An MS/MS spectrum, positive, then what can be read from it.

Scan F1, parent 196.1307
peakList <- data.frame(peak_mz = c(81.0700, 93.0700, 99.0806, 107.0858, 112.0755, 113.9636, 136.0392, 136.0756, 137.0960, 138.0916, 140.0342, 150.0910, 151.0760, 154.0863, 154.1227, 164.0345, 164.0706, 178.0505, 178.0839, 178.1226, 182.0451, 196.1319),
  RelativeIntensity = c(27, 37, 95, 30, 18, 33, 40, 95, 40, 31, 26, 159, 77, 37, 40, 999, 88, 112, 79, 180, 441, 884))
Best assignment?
Composition C9H19NNaO2+; not identified further. Another ion of the same compound would help confirm this. Retention time: 248 s.

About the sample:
Source given for the study: environmental samples
MS platform: Q Exactive
Extract: solid-phase extraction (PPL)
Material: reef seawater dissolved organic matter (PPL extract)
Setting: coral reef, Moorea
Dataset: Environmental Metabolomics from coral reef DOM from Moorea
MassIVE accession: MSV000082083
